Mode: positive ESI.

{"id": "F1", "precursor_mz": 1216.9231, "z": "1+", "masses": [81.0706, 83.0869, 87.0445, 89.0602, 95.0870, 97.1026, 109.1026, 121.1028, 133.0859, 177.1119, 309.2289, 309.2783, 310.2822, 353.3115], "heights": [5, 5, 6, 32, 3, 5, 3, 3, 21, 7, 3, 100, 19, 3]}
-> Low-mass fragments fit 89.0602 C4H9O2+, 87.0445 C4H7O2+. Possible markers: 89.0602 (polyethylene glycol unit). RT = 7.0 min

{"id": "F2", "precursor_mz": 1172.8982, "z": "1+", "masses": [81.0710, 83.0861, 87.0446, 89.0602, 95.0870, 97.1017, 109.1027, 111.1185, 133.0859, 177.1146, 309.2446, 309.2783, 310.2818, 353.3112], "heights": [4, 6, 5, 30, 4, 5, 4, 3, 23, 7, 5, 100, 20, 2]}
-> Low-mass fragments fit 89.0602 C4H9O2+, 83.0861 C6H11+. Possible markers: 89.0602 (polyethylene glycol unit). RT = 7.0 min

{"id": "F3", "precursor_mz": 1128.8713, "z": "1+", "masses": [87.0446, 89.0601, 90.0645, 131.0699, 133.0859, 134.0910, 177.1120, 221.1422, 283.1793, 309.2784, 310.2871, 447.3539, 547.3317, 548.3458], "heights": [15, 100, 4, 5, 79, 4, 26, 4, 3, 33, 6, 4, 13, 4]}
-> Low-mass fragments fit 89.0601 C4H9O2+, 87.0446 C4H7O2+. Possible markers: 89.0601 (polyethylene glycol unit). RT = 7.2 min

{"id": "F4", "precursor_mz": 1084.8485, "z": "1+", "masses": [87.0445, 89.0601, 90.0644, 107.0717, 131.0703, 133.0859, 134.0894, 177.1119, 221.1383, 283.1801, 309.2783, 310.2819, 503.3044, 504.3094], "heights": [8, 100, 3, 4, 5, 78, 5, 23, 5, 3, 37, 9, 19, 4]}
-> Low-mass fragments fit 89.0601 C4H9O2+, 87.0445 C4H7O2+. Possible markers: 89.0601 (polyethylene glycol unit). RT = 7.2 min

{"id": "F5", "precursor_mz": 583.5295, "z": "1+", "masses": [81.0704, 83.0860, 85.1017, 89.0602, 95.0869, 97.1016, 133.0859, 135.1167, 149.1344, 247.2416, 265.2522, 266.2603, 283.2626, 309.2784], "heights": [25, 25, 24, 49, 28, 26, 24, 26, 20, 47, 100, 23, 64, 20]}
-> C36H71O5+; most likely C36H70O5 as [M+H]+. No structure assigned. This scan alone may not settle the call. RT = 7.2 min.
Structure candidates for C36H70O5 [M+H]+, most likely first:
12-(12-hydroxyoctadecanoyloxy)octadecanoic acid, CCCCCCC(O)CCCCCCCCCCC(=O)OC(CCCCCC)CCCCCCCCCCC(=O)O (17%)
12-(7-hydroxyoctadecanoyloxy)octadecanoic acid, CCCCCCCCCCCC(O)CCCCCC(=O)OC(CCCCCC)CCCCCCCCCCC(=O)O (4%)
8-hydroxyoctadecanoyl 8-hydroxyoctadecanoate, CCCCCCCCCCC(O)CCCCCCC(=O)OC(=O)CCCCCCC(O)CCCCCCCCCC (3%)
12-hydroxyoctadecanoyl 12-hydroxyoctadecanoate, CCCCCCC(O)CCCCCCCCCCC(=O)OC(=O)CCCCCCCCCCC(O)CCCCCC (3%)
4-hydroxyoctadecanoyl 4-hydroxyoctadecanoate, CCCCCCCCCCCCCCC(O)CCC(=O)OC(=O)CCC(O)CCCCCCCCCCCCCC (3%)
not listed (70%)
Assigned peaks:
81.0704 C6H9+
83.0860 C6H11+
85.1017 C6H13+
97.1016 C7H13+
135.1167 C10H15+
247.2416 C18H31+
265.2522 C18H33O+
283.2626 C18H35O2+
309.2784 C20H37O2+

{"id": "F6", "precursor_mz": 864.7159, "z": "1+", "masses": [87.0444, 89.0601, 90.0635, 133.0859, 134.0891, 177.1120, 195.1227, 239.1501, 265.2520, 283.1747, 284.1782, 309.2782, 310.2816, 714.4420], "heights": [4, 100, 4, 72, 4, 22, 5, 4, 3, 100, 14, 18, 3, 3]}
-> Low-mass fragments fit 89.0601 C4H9O2+. Possible markers: 89.0601 (polyethylene glycol unit). RT = 7.3 min

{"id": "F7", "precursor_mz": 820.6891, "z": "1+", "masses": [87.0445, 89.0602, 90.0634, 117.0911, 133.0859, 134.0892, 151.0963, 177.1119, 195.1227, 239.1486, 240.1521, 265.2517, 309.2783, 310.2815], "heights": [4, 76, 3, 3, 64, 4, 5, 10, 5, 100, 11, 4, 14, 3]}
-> Low-mass fragments fit 89.0602 C4H9O2+. Possible markers: 89.0602 (polyethylene glycol unit). RT = 7.3 min

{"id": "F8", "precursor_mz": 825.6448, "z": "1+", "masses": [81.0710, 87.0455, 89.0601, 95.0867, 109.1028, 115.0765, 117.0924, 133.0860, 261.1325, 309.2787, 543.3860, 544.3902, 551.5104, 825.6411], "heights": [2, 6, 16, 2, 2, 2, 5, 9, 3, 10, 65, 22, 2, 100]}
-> Low-mass fragments fit 89.0601 C4H9O2+. Possible markers: 89.0601 (polyethylene glycol unit). RT = 7.3 min

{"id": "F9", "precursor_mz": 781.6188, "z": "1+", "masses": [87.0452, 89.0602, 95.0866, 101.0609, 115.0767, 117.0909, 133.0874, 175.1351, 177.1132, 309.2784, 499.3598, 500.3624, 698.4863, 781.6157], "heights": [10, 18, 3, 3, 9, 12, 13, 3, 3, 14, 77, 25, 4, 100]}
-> Low-mass fragments fit 117.0909 C6H13O2+, 89.0602 C4H9O2+. Possible markers: 89.0602 (polyethylene glycol unit). RT = 7.3 min

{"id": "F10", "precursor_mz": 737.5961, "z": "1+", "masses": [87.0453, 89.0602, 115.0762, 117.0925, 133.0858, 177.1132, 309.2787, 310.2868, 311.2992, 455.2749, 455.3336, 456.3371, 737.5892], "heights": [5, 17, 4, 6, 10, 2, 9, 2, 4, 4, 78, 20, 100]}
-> Low-mass fragments fit 89.0602 C4H9O2+. Possible markers: 89.0602 (polyethylene glycol unit). RT = 7.3 min

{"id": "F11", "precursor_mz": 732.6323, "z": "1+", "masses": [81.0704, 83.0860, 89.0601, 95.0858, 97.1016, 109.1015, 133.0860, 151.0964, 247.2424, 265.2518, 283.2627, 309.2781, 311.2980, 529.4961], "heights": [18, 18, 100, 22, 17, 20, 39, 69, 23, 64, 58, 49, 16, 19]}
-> Ion formula probably C42H86NO8+. RT = 7.3 min.
Assigned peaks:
81.0704 C6H9+
83.0860 C6H11+
95.0858 C7H11+
97.1016 C7H13+
109.1015 C8H13+
151.0964 C6H15O4+
247.2424 C18H31+
265.2518 C18H33O+
283.2627 C18H35O2+
309.2781 C20H37O2+

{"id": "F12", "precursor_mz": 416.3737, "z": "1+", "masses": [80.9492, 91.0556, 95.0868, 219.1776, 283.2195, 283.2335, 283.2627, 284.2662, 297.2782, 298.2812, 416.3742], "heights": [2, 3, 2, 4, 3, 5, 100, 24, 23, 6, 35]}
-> Ranked ion formulas (unconfirmed): C24H50NO4+, score 0.57. If C24H50NO4+: fragment formulas: 297.2782 C19H37O2+, 283.2627 C18H35O2+. RT = 7.6 min

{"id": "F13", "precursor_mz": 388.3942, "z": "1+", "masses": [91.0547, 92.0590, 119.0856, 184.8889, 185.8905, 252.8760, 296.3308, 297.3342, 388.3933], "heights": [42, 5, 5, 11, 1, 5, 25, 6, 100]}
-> Ranked ion formulas (unconfirmed): C27H50N+, score 0.75. If C27H50N+: main product ions: 296.3308 C20H42N+, 119.0856 C9H11+, 91.0547 C7H7+. RT = 7.7 min

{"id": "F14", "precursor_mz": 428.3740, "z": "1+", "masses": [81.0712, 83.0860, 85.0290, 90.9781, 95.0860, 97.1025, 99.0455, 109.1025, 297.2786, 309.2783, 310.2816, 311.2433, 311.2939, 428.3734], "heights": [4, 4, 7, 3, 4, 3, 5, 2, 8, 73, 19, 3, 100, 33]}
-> Tentatively CCCCCCCCC=CCCCCCCCC(=O)OCC[N+](C)(CCO)CCO or a related isomer (C25H50NO4, [M]+). This scan alone may not settle the call. RT = 7.8 min.
Structure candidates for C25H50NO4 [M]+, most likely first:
CCCCCCCCC=CCCCCCCCC(=O)OCC[N+](C)(CCO)CCO (50%)
not listed (50%)
Assigned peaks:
85.0290 C4H5O2+
95.0860 C7H11+
297.2786 C19H37O2+
309.2783 C20H37O2+
311.2939 C20H39O2+
428.3734 C25H50NO4+ (precursor)

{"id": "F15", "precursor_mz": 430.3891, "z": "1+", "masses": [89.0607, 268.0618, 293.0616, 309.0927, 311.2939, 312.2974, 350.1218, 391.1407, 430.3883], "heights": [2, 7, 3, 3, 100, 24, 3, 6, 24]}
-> Tentatively bis(2-hydroxyethyl)-methyl-(2-octadecanoyloxyethyl)azanium, CCCCCCCCCCCCCCCCCC(=O)OCC[N+](C)(CCO)CCO or a related isomer (C25H52NO4, [M]+). This scan alone may not settle the call. RT = 7.9 min.
Structure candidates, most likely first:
bis(2-hydroxyethyl)-methyl-(2-octadecanoyloxyethyl)azanium, CCCCCCCCCCCCCCCCCC(=O)OCC[N+](C)(CCO)CCO as [M]+ (56%)
2-(2-prop-2-enoxyethoxy)ethyl octadecanoate, C=CCOCCOCCOC(=O)CCCCCCCCCCCCCCCCC as [M+NH4]+ (3%)
2-[2-[2-(methylamino)ethoxy]ethoxy]ethyl octadecanoate, CCCCCCCCCCCCCCCCCC(=O)OCCOCCOCCNC as [M+H]+ (3%)
not listed (38%)
Assigned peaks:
311.2939 C20H39O2+
430.3883 C25H52NO4+ (precursor)

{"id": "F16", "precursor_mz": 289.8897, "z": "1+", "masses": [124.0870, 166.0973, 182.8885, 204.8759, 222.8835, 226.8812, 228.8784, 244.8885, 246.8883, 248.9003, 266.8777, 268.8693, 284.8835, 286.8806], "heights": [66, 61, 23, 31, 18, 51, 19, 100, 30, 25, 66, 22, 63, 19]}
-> Reads as inorganic or metal-containing ion. RT = 7.9 min

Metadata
Source given for the study: environmental samples
Acquired on: Q Exactive
Setting: roommates apartment
Material: surface swab
Extract: 50% ethanol swab
Project: MS Human Habitat Group 4
